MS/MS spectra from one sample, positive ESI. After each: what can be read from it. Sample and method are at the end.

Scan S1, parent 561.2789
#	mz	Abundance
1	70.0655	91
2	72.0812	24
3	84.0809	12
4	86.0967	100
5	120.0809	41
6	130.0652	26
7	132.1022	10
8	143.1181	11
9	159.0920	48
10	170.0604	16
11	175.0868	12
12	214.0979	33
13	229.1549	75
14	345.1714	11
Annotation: Likely formula C30H36N6O5 ([M+H]+, ion C30H37N6O5+). Likely class: Polypeptides. A better scan would help confirm this. Confidence 0.85. RT 199 s.
Peaks: 70.0655 = C4H8N+; 72.0812 = C4H10N+; 84.0809 = C5H10N+; 86.0967 = C5H12N+; 130.0652 = C9H8N+; 132.1022 = C6H14NO2+; 143.1181 = C7H15N2O+; 159.0920 = C10H11N2+; 170.0604 = C11H8NO+; 175.0868 = C10H11N2O+; 214.0979 = C12H12N3O+; 229.1549 = C11H21N2O3+

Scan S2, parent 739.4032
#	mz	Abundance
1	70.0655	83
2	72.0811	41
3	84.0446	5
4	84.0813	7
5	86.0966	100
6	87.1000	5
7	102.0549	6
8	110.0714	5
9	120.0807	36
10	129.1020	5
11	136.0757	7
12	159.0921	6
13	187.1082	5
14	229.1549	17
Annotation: Tentative composition C36H56N6NaO9+. Another ion of the same compound would help confirm this. Confidence 0.51. RT 200 s.
Peaks: 70.0655 = C4H8N+; 72.0811 = C4H10N+; 84.0446 = C4H6NO+; 84.0813 = C5H10N+; 86.0966 = C5H12N+; 102.0549 = C4H8NO2+; 110.0714 = C5H8N3+; 136.0757 = C8H10NO+; 159.0921 = C10H11N2+; 187.1082 = C8H15N2O3+; 229.1549 = C11H21N2O3+

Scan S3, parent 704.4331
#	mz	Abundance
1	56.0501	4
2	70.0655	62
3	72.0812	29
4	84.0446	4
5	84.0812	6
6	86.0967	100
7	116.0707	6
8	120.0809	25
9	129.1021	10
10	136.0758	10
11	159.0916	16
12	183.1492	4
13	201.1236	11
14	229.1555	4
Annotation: Small ions: 159.0916 C10H11N2+, 116.0707 C5H10NO2+, 86.0967 C5H12N+, 84.0812 C5H10N+, 72.0812 C4H10N+, 70.0655 C4H8N+. Often a marker: 159.0916 (tryptophan immonium), 86.0967 (leucine or isoleucine immonium), 70.0655 (proline immonium); isomers are possible. No confident formula. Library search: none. RT 200 s.

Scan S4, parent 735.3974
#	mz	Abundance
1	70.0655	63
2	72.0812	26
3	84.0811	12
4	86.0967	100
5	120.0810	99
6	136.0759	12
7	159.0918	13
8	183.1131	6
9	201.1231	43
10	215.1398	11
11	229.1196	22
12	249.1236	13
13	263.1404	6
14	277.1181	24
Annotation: Small ions: 159.0918 C10H11N2+, 86.0967 C5H12N+, 84.0811 C5H10N+, 72.0812 C4H10N+, 70.0655 C4H8N+. Often a marker: 86.0967 (leucine or isoleucine immonium), 70.0655 (proline immonium); isomers are possible. No confident formula. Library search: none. RT 204 s.

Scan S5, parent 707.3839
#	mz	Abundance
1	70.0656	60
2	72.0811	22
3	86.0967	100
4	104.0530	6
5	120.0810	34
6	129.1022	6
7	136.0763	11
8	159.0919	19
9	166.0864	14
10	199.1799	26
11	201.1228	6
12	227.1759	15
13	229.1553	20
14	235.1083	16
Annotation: Small ions: 159.0919 C10H11N2+, 136.0763 C8H10NO+, 86.0967 C5H12N+, 72.0811 C4H10N+, 70.0656 C4H8N+. Often a marker: 159.0919 (tryptophan immonium), 86.0967 (leucine or isoleucine immonium), 70.0656 (proline immonium); isomers are possible. No confident formula. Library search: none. RT 205 s.

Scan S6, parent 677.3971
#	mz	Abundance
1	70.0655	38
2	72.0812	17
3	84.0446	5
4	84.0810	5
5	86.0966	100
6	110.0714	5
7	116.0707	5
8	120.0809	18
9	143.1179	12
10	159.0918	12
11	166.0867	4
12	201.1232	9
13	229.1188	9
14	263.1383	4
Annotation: Small ions: 159.0918 C10H11N2+, 86.0966 C5H12N+, 72.0812 C4H10N+, 70.0655 C4H8N+. Often a marker: 86.0966 (leucine or isoleucine immonium), 70.0655 (proline immonium); isomers are possible. No confident formula. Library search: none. RT 207 s.

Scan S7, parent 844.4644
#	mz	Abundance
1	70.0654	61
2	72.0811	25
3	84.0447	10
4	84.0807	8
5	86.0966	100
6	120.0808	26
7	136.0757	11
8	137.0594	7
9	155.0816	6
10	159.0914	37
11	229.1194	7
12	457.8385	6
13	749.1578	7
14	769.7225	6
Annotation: Small ions: 159.0914 C10H11N2+, 86.0966 C5H12N+, 84.0807 C5H10N+, 84.0447 C4H6NO+, 72.0811 C4H10N+, 70.0654 C4H8N+. Often a marker: 159.0914 (tryptophan immonium), 86.0966 (leucine or isoleucine immonium), 70.0654 (proline immonium); isomers are possible. No confident formula. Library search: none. RT 207 s.

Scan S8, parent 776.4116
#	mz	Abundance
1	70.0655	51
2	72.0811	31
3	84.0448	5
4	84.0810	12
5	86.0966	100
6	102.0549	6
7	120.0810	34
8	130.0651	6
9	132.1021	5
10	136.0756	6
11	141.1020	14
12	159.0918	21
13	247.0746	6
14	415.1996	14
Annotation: Small ions: 159.0918 C10H11N2+, 130.0651 C9H8N+, 102.0549 C4H8NO2+, 86.0966 C5H12N+, 84.0810 C5H10N+, 72.0811 C4H10N+, 70.0655 C4H8N+. Often a marker: 159.0918 (tryptophan immonium), 86.0966 (leucine or isoleucine immonium), 70.0655 (proline immonium); isomers are possible. No confident formula. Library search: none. RT 208 s.

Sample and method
Organism: Mus musculus
Acquired on: QExactive
Sample metadata: strain: DBA/2J; time: 2 weeks; material: feces
Study: Mouse Paroxetine administration
